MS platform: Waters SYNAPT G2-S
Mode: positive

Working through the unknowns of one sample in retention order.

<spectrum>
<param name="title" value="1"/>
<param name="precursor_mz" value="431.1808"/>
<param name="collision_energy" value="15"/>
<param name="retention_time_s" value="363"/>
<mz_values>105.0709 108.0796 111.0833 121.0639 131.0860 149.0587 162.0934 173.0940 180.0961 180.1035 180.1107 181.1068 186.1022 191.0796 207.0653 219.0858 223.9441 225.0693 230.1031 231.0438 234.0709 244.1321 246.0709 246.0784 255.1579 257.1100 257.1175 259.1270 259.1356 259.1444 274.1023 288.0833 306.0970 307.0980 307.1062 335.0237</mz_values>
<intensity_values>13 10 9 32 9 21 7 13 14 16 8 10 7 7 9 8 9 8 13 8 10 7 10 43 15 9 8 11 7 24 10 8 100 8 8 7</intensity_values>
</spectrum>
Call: Tentative composition C22H27N2O7+. This scan alone may not settle the call. (p = 0.76).
Assigned peaks: m/z 306.0970 C15H16NO6+ | m/z 259.1444 C15H19N2O2+ | m/z 259.1270 C11H19N2O5+ | m/z 257.1175 C16H17O3+ | m/z 255.1579 C14H23O4+ | m/z 246.0784 C13H12NO4+ | m/z 244.1321 C15H18NO2+ | m/z 230.1031 C10H16NO5+ | m/z 219.0858 C9H15O6+ | m/z 207.0653 C11H11O4+ | m/z 181.1068 C7H17O5+ | m/z 180.1035 C10H14NO2+ | m/z 149.0587 C9H9O2+ | m/z 131.0860 C10H11+ | m/z 121.0639 C8H9O+ | m/z 108.0796 C7H10N+ | m/z 105.0709 C8H9+

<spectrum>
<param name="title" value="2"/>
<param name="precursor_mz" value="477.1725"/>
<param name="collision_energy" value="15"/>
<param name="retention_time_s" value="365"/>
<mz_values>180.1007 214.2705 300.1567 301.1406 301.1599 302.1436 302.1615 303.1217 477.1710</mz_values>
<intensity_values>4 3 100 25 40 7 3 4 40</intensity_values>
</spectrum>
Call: [M+Na]+ of C22H30O10; a weak lead is alpha-CEHC glucuronide, Cc1c(C)c2c(c(C)c1OC1OC(C(=O)O)C(O)C(O)C1O)CCC(C)(CCC(=O)O)O2 or something close to it. This scan alone may not settle the call. (p = 0.53).
Ranked candidates for C22H30O10 [M+Na]+: alpha-CEHC glucuronide, Cc1c(C)c2c(c(C)c1OC1OC(C(=O)O)C(O)C(O)C1O)CCC(C)(CCC(=O)O)O2, p=24% | none of these, p=76%
Assigned peaks: m/z 477.1710 precursor | m/z 301.1406 C16H22NaO4+

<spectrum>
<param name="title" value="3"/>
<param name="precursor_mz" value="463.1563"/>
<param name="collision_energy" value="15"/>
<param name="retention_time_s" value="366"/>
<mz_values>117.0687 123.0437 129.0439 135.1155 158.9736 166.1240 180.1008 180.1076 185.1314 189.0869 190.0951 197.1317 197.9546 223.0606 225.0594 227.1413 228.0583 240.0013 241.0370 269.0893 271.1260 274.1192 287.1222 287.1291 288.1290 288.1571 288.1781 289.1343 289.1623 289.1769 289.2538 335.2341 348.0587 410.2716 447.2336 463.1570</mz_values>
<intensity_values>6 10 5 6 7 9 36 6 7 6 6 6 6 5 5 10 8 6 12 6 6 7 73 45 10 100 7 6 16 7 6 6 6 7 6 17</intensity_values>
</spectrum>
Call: Likely formula C21H28O10 ([M+Na]+, ion C21H28NaO10+). This scan alone may not settle the call. (p = 0.91).
Ranked candidates for C21H28O10 [M+Na]+: gamma-CEHC glucuronide, Cc1c(OC2OC(C(=O)O)C(O)C(O)C2O)cc2c(c1C)OC(C)(CCC(=O)O)CC2, p=40% | none of these, p=60%
Assigned peaks: m/z 463.1570 precursor | m/z 287.1291 C17H19O4+ | m/z 269.0893 C9H17O9+ | m/z 225.0594 C7H13O8+ | m/z 223.0606 C11H11O5+ | m/z 123.0437 C7H7O2+

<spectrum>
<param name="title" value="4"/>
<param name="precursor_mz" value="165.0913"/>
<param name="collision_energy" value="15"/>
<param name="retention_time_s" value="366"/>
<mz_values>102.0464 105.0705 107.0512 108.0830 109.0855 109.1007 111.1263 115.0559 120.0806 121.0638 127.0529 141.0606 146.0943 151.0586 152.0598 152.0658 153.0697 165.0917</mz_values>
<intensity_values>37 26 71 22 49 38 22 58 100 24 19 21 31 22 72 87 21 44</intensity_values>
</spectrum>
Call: Mass differences fit C2H4O2 to 105.0705. Small ions: 105.0705 C8H9+. No confident formula. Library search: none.

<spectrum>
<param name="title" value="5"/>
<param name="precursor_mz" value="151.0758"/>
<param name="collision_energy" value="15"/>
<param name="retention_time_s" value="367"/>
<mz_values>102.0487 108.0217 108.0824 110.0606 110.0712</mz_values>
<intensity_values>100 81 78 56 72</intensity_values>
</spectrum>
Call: Tentative composition C9H11O2+. Possibly formed in the source.

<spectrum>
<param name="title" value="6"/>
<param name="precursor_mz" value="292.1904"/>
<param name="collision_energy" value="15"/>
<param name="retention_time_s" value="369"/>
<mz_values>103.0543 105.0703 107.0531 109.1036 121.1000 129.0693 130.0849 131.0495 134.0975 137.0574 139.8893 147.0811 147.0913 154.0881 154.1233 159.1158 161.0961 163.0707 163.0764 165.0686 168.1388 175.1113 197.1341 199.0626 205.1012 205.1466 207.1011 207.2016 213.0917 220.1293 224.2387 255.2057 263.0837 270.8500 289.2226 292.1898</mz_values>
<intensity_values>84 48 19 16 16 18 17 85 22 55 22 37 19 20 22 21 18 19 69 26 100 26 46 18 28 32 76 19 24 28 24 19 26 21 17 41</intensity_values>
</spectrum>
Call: Tentative composition C17H26NO3+. (p = 0.57).
Assigned peaks: m/z 292.1898 precursor | m/z 207.1011 C12H15O3+ (loss of C5H11N) | m/z 197.1341 C15H17+ (loss of C2H9NO3) | m/z 175.1113 C12H15O+ | m/z 168.1388 C10H18NO+ | m/z 163.0764 C10H11O2+ | m/z 161.0961 C11H13O+ | m/z 159.1158 C12H15+ | m/z 154.1233 C9H16NO+ | m/z 147.0811 C10H11O+ | m/z 134.0975 C9H12N+ | m/z 131.0495 C9H7O+ | m/z 129.0693 C10H9+ | m/z 121.1000 C9H13+ | m/z 105.0703 C8H9+ | m/z 103.0543 C8H7+

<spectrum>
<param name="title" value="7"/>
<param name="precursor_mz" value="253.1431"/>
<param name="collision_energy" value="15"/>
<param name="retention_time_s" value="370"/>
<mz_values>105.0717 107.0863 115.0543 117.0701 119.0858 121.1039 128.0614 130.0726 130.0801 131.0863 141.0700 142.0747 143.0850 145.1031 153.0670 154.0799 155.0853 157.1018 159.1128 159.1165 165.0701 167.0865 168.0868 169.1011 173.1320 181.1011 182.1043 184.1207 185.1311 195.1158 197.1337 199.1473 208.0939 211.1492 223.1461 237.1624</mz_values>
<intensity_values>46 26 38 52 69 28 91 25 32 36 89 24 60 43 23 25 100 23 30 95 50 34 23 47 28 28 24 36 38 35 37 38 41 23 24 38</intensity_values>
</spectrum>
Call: Tentative composition C14H21O4+. (p = 0.70).
Assigned peaks: m/z 181.1011 C14H13+ (loss of H8O4) | m/z 173.1320 C13H17+ (loss of CH4O4) | m/z 169.1011 C13H13+ (loss of CH8O4) | m/z 167.0865 C13H11+ (loss of CH10O4) | m/z 165.0701 C13H9+ (loss of CH12O4) | m/z 159.1165 C12H15+ (loss of C2H6O4) | m/z 157.1018 C12H13+ (loss of C2H8O4) | m/z 155.0853 C12H11+ (loss of C2H10O4) | m/z 143.0850 C11H11+ | m/z 141.0700 C11H9+ | m/z 131.0863 C10H11+ | m/z 119.0858 C9H11+ | m/z 117.0701 C9H9+ | m/z 115.0543 C9H7+ | m/z 107.0863 C8H11+

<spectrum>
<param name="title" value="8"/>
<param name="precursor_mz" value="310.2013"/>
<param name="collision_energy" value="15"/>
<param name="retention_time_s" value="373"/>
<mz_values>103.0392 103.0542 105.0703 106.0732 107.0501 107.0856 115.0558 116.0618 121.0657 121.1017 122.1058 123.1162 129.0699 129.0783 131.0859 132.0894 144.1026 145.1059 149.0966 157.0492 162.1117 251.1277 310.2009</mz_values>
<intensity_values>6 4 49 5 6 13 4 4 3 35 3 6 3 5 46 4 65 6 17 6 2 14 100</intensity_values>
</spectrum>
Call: Tentatively the lipid CAR 10:3 (C17H27NO4, [M+H]+). (p = 0.56).
Assigned peaks: m/z 310.2009 precursor | m/z 251.1277 C14H19O4+ (loss of C3H9N) | m/z 157.0492 C7H9O4+ | m/z 149.0966 C10H13O+ | m/z 144.1026 C7H14NO2+ | m/z 131.0859 C10H11+ | m/z 129.0699 C10H9+ | m/z 123.1162 C9H15+ | m/z 121.1017 C9H13+ | m/z 121.0657 C8H9O+ | m/z 107.0856 C8H11+ | m/z 107.0501 C7H7O+ | m/z 105.0703 C8H9+ | m/z 103.0542 C8H7+ | m/z 103.0392 C4H7O3+

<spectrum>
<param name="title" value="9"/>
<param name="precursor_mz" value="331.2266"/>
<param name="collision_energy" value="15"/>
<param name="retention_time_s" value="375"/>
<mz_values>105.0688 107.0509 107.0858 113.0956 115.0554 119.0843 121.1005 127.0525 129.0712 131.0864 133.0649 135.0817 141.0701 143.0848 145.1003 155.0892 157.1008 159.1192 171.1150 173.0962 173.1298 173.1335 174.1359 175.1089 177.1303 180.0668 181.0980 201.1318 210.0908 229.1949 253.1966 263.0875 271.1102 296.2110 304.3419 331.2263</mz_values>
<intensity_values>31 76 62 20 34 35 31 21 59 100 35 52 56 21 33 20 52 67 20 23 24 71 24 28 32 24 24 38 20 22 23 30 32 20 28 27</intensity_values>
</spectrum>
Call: Tentative composition C21H31O3+. (p = 0.87).
Ranked candidates for C21H30O3 [M+H]+: Bezisterim, C#CC1(O)CCC2C3C(O)C=C4CC(O)CCC4(C)C3CCC21C, p=9% | Dehydroepiandrosterone acetate, CC(=O)OC1CCC2(C)C(=CCC3C4CCC(=O)C4(C)CCC32)C1, p=3% | none of these, p=88%
Assigned peaks: m/z 331.2263 precursor | m/z 253.1966 C19H25+ (loss of C2H6O3) | m/z 229.1949 C17H25+ | m/z 173.1335 C13H17+ | m/z 173.0962 C12H13O+ | m/z 157.1008 C12H13+ | m/z 145.1003 C11H13+ | m/z 143.0848 C11H11+ | m/z 141.0701 C11H9+ | m/z 135.0817 C9H11O+ | m/z 133.0649 C9H9O+ | m/z 131.0864 C10H11+ | m/z 129.0712 C10H9+ | m/z 121.1005 C9H13+ | m/z 119.0843 C9H11+ | m/z 115.0554 C9H7+ | m/z 113.0956 C7H13O+ | m/z 107.0858 C8H11+ | m/z 105.0688 C8H9+

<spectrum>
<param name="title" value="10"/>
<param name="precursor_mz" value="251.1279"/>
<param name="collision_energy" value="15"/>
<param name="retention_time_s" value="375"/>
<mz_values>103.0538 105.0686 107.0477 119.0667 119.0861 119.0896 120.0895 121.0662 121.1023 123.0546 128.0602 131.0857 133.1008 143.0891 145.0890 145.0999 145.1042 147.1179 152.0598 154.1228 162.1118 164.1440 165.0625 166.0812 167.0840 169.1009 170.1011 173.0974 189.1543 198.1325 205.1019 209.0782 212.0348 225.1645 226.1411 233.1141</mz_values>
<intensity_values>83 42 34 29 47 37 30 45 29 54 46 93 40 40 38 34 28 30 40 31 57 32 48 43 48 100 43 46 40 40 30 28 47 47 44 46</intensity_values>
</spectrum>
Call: Ion formula C14H19O4+; adduct and structure open. Much of the strong signal is not assigned to this ion.

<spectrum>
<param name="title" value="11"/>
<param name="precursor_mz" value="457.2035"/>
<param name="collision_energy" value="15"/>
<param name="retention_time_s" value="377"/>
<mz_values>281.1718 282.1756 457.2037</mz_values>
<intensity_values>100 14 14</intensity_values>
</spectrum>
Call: Reads as metal adduct ion. (p = 0.64)

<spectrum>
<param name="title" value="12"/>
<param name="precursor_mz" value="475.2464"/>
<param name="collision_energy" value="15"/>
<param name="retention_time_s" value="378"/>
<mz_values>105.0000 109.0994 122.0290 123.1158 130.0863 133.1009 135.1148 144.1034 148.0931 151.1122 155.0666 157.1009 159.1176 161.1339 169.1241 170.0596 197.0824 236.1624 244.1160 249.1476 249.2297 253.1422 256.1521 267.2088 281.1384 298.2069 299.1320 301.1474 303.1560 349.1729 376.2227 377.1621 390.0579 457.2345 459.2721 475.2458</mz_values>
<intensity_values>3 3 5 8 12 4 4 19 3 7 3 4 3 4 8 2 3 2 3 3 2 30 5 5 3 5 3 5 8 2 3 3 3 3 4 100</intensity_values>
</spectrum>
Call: Likely formula C22H38N2O7S ([M+H]+, ion C22H39N2O7S+). This scan alone may not settle the call. (p = 0.76).
Ranked candidates for C22H38N2O7S [M+H]+: CCCCCC=CC(CC(=O)OC(CC(=O)[O-])C[N+](C)(C)C)SCC(NC(C)=O)C(=O)O (in silico), p=12% | none of these, p=88%
Assigned peaks: m/z 475.2458 precursor | m/z 457.2345 C22H37N2O6S+ (loss of H2O) | m/z 377.1621 C17H29O7S+ (loss of C5H10N2) | m/z 303.1560 C13H23N2O6+ | m/z 301.1474 C15H25O4S+ | m/z 299.1320 C15H23O4S+ | m/z 253.1422 C14H21O4+ | m/z 249.1476 C15H21O3+ | m/z 244.1160 C15H18NS+ | m/z 197.0824 C10H13O4+ | m/z 170.0596 C11H8NO+ | m/z 161.1339 C12H17+ | m/z 159.1176 C12H15+ | m/z 157.1009 C12H13+ | m/z 155.0666 C3H11N2O5+ | m/z 151.1122 C10H15O+ | m/z 144.1034 C7H14NO2+ | m/z 133.1009 C10H13+ | m/z 130.0863 C6H12NO2+ | m/z 123.1158 C9H15+ | m/z 105.0000 C3H5O2S+

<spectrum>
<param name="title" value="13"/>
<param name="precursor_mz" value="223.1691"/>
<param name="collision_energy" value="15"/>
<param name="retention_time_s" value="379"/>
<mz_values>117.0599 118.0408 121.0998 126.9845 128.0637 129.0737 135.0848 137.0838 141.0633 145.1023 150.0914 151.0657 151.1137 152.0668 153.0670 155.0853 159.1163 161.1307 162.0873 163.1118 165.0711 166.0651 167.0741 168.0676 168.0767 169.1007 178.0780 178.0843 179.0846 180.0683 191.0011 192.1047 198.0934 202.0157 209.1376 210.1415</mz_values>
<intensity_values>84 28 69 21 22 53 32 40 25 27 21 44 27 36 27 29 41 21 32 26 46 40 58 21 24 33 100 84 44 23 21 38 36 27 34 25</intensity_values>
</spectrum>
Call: Tentative composition C14H23O2+. Much of the strong signal is not assigned to this ion.

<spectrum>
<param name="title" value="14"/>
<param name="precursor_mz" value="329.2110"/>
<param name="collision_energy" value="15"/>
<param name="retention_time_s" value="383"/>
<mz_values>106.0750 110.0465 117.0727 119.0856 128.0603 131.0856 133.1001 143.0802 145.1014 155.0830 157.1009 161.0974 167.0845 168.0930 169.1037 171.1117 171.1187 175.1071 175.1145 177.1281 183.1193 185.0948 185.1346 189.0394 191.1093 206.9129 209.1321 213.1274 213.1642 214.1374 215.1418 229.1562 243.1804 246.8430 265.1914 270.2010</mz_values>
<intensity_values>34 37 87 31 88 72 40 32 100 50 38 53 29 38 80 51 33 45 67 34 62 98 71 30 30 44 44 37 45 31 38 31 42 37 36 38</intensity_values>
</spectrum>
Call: Ion formula C21H29O3+; adduct and structure open. Much of the strong signal is not assigned to this ion.

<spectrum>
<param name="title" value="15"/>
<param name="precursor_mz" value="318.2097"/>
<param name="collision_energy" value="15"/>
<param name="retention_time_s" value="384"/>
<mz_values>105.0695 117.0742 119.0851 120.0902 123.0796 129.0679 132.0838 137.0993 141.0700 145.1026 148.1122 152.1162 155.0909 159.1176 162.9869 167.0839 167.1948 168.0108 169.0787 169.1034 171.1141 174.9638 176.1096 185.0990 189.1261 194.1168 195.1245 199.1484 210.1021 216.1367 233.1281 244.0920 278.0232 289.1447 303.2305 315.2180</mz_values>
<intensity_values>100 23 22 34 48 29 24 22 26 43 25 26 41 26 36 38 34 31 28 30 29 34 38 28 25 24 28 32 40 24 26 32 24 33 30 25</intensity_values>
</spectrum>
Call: Small ions: 159.1176 C12H15+. Ranked ion formulas (unconfirmed): C16H32NO3S+ 0.40. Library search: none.

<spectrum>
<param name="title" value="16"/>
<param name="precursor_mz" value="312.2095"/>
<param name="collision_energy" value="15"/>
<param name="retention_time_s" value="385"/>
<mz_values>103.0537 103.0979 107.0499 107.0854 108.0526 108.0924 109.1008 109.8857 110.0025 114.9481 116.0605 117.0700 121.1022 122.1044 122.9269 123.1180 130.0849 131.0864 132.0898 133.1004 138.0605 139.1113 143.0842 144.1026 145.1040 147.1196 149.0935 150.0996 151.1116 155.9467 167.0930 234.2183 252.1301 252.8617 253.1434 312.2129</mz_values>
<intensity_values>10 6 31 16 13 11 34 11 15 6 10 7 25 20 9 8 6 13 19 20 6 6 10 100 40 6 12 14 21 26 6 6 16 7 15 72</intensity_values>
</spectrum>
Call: Small ions: 131.0864 C10H11+, 123.1180 C9H15+, 121.1022 C9H13+, 117.0700 C9H9+, 103.0979 C3H11N4+. No confident formula. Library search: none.
